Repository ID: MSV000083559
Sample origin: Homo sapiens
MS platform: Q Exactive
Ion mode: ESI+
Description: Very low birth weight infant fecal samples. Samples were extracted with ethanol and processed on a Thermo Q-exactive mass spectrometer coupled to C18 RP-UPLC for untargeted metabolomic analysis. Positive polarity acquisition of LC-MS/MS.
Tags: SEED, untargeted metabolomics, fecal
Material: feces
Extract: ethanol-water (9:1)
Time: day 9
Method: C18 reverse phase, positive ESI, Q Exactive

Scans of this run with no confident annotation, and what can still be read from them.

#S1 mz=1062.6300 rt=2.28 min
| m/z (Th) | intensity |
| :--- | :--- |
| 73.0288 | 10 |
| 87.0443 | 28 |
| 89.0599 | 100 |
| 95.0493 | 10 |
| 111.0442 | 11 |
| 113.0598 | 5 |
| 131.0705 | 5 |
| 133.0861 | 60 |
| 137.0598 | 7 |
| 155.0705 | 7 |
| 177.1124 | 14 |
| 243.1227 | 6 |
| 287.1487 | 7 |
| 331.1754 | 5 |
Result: By mass alone: 89.0599 C4H9O2+, 87.0443 C4H7O2+, 73.0288 C3H5O2+. Often a marker: 89.0599 (polyethylene glycol unit); isomers are possible. No formula scored well. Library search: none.

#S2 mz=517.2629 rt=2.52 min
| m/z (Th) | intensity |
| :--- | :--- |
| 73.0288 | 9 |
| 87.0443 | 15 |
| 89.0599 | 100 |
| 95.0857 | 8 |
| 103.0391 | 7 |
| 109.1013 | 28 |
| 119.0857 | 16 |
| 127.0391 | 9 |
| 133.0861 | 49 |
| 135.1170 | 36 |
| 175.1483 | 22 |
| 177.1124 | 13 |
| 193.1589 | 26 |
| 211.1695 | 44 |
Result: Precursor loses C12H20O10 to 193.1589. By mass alone: 135.1170 C10H15+, 119.0857 C9H11+, 109.1013 C8H13+, 103.0391 C4H7O3+, 95.0857 C7H11+, 89.0599 C4H9O2+, 87.0443 C4H7O2+, 73.0288 C3H5O2+. Often a marker: 89.0599 (polyethylene glycol unit); isomers are possible. Tentative formulas, best first: C25H41O11+ 0.25; C29H41O6S+ 0.09. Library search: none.

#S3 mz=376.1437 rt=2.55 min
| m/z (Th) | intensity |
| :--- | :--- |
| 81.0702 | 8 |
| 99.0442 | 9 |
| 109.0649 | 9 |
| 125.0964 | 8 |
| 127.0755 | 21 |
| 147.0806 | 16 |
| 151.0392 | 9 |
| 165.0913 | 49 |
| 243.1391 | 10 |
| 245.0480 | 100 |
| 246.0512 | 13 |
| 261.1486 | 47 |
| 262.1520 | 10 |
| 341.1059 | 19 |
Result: Tentatively Cc1c(C)c2c(c(C)c1OS(=O)(=O)O)CCC(C)(CCC(=O)O)O2 (C16H22O7S, [M+NH4]+). Estimated probability 0.50.
Assigned peaks: 81.0702 = C6H9+ | 99.0442 = C5H7O2+ | 109.0649 = C7H9O+ | 125.0964 = C8H13O+ | 127.0755 = C7H11O2+ | 147.0806 = C10H11O+ | 151.0392 = C8H7O3+ | 165.0913 = C10H13O2+ | 245.0480 = C10H13O5S+ | 341.1059 = C16H21O6S+ (H2O + NH3 lost)
Candidates for C16H22O7S [M+NH4]+, with the chance of each: Cc1c(C)c2c(c(C)c1OS(=O)(=O)O)CCC(C)(CCC(=O)O)O2 50% | Cc1c(C)c(OS(=O)(=O)O)c(C)c(CCC2(C)CCC(=O)O2)c1O 14% | not listed 36%

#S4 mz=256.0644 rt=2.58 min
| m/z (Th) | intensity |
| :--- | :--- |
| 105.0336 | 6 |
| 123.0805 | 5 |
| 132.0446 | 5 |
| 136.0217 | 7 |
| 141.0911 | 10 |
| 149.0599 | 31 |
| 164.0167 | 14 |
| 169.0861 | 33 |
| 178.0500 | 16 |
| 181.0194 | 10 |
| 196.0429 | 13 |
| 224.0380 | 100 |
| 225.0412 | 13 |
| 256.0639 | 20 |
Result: Likely formula C11H13NO4S ([M+H]+, ion C11H14NO4S+). Estimated probability 0.83.
Assigned peaks: 105.0336 = C7H5O+ | 123.0805 = C8H11O+ | 132.0446 = C8H6NO+ | 136.0217 = C7H6NS+ | 141.0911 = C8H13O2+ | 149.0599 = C9H9O2+ | 164.0167 = C8H6NOS+ (C3H8O3 lost) | 169.0861 = C9H13O3+ (C2HNOS lost) | 178.0500 = C9H8NO3+ (C2H6OS lost) | 181.0194 = C8H7NO2S+• | 196.0429 = C9H10NO2S+ (C2H4O2 lost) | 224.0380 = C10H10NO3S+ (CH4O lost) | 256.0639 = C11H14NO4S+ precursor

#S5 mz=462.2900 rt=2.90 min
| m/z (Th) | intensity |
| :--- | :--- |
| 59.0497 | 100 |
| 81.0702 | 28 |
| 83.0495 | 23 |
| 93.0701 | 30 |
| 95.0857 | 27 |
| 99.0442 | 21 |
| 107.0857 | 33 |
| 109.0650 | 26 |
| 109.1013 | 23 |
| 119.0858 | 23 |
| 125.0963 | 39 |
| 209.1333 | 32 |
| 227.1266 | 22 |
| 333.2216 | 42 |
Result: By mass alone: 119.0858 C9H11+, 109.1013 C8H13+, 107.0857 C8H11+, 95.0857 C7H11+, 93.0701 C7H9+, 81.0702 C6H9+, 59.0497 C3H7O+. No formula scored well. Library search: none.

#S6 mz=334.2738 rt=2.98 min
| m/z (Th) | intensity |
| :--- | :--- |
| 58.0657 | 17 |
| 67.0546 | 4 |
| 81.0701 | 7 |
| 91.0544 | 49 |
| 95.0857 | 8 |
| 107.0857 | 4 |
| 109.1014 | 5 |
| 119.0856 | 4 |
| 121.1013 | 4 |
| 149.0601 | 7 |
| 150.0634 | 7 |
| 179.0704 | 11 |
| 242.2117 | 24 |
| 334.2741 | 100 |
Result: Likely formula C21H36NO2 ([M]+, ion C21H36NO2+). Estimated probability 0.81.
Assigned peaks: 58.0657 = C3H8N+ | 67.0546 = C5H7+ | 81.0701 = C6H9+ | 91.0544 = C7H7+ | 95.0857 = C7H11+ | 107.0857 = C8H11+ | 109.1014 = C8H13+ | 119.0856 = C9H11+ | 121.1013 = C9H13+ | 149.0601 = C9H9O2+ | 242.2117 = C14H28NO2+ (C7H8 lost) | 334.2741 = C21H36NO2+ precursor
Candidates for C21H36NO2 [M]+, with the chance of each: C[N+](C)(CCCCCCCCCCCC(=O)O)Cc1ccccc1 (in silico) 21% | not listed 79%

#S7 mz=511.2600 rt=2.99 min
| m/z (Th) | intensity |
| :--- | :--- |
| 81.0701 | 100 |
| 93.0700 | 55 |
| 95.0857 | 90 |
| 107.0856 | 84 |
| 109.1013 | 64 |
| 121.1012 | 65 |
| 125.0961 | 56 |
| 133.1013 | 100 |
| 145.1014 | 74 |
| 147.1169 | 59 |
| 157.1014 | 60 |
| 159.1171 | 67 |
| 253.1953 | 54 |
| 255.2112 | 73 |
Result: By mass alone: 159.1171 C12H15+, 157.1014 C12H13+, 147.1169 C11H15+, 145.1014 C11H13+, 133.1013 C10H13+, 121.1012 C9H13+, 109.1013 C8H13+, 107.0856 C8H11+, 95.0857 C7H11+, 93.0700 C7H9+, 81.0701 C6H9+. Tentative formulas, best first: C32H35N2O4+ 0.14; C30H40O5P+ 0.08. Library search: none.

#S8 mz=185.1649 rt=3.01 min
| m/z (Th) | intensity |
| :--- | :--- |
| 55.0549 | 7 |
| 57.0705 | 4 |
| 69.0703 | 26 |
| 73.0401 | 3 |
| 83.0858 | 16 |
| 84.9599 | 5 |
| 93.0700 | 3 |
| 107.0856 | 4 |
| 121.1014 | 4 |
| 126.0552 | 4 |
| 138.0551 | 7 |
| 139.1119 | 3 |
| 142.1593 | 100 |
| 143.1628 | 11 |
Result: Ion formula probably C10H21N2O+. Estimated probability 0.76.
Assigned peaks: 55.0549 = C4H7+ | 69.0703 = C5H9+ | 83.0858 = C6H11+ | 121.1014 = C9H13+ (CH8N2O lost) | 142.1593 = C9H20N+ (HNCO lost)

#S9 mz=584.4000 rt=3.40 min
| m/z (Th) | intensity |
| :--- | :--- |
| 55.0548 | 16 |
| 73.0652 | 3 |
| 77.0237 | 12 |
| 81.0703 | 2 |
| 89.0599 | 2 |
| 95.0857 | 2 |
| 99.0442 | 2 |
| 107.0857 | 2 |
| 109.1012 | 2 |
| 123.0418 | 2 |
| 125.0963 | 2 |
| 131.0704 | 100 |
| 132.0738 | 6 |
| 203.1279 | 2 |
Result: By mass alone: 77.0237 C2H5O3+, 55.0548 C4H7+. Tentative formulas, best first: C28H58NO11+ 0.18. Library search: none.

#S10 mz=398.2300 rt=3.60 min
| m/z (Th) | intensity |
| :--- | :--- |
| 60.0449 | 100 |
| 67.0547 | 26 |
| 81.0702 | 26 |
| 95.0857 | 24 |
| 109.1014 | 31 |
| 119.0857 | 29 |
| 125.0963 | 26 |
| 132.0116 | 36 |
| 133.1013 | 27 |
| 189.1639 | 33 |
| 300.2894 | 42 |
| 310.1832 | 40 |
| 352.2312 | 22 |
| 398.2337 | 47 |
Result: By mass alone: 133.1013 C10H13+, 119.0857 C9H11+, 109.1014 C8H13+, 95.0857 C7H11+, 81.0702 C6H9+, 67.0547 C5H7+, 60.0449 C2H6NO+. No formula scored well. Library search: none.

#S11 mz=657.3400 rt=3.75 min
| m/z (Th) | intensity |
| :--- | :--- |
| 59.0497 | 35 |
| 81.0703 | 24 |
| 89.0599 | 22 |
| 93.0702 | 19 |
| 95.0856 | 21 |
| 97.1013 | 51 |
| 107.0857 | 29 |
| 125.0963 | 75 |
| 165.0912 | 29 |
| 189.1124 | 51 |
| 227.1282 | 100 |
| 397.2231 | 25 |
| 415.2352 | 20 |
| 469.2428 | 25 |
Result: By mass alone: 107.0857 C8H11+, 97.1013 C7H13+, 95.0856 C7H11+, 93.0702 C7H9+, 89.0599 C4H9O2+, 81.0703 C6H9+, 59.0497 C3H7O+. Often a marker: 89.0599 (polyethylene glycol unit); isomers are possible. Tentative formulas, best first: C33H54O11P+ 0.15. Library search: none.

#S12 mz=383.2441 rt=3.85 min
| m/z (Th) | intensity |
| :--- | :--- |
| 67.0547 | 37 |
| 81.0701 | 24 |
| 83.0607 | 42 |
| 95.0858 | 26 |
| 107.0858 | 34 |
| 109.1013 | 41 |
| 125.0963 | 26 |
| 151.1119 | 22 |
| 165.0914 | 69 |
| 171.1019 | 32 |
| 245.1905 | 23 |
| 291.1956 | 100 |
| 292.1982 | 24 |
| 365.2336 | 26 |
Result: Ion formula probably C21H35O6+. A better scan would help confirm this. Estimated probability 0.72.
Assigned peaks: 67.0547 = C5H7+ | 81.0701 = C6H9+ | 95.0858 = C7H11+ | 107.0858 = C8H11+ | 109.1013 = C8H13+ | 125.0963 = C8H13O+ | 151.1119 = C10H15O+ | 165.0914 = C10H13O2+ | 171.1019 = C9H15O3+ | 245.1905 = C17H25O+ | 291.1956 = C18H27O3+ (C3H8O3 lost) | 365.2336 = C21H33O5+ (H2O lost)

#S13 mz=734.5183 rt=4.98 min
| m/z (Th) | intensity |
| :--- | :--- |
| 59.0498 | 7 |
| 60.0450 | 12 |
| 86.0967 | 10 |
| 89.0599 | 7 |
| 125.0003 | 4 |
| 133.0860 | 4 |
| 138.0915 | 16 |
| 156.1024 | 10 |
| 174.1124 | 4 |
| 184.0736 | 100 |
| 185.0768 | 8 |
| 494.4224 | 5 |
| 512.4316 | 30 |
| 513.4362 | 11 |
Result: By mass alone: 156.1024 C8H14NO2+, 89.0599 C4H9O2+, 86.0967 C5H12N+, 60.0450 C2H6NO+, 59.0498 C3H7O+. No formula scored well. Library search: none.

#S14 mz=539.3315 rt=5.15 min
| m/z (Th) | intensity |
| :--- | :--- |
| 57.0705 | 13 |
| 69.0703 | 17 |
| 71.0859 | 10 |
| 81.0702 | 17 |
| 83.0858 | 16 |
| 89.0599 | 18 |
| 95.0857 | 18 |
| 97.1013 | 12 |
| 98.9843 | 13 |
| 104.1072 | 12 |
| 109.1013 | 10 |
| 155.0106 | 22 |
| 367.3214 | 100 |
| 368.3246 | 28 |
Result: A weak lead: LPG 20:1, C26H51O9P, [M+H]+. Estimated probability 0.67.
Assigned peaks: 57.0705 = C4H9+ | 69.0703 = C5H9+ | 71.0859 = C5H11+ | 81.0702 = C6H9+ | 83.0858 = C6H11+ | 89.0599 = C4H9O2+ | 95.0857 = C7H11+ | 97.1013 = C7H13+ | 98.9843 = H4O4P+ | 109.1013 = C8H13+ | 155.0106 = C3H8O5P+ | 367.3214 = C23H43O3+

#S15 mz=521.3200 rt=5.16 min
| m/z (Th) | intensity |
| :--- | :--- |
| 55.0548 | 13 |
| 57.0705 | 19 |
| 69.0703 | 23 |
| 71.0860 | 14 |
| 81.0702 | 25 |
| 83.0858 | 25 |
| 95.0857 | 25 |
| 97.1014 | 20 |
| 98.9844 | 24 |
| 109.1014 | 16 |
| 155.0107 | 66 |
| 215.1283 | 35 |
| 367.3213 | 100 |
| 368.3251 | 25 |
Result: By mass alone: 109.1014 C8H13+, 97.1014 C7H13+, 95.0857 C7H11+, 83.0858 C6H11+, 81.0702 C6H9+, 71.0860 C5H11+, 69.0703 C5H9+, 57.0705 C4H9+, 55.0548 C4H7+. No formula scored well. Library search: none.
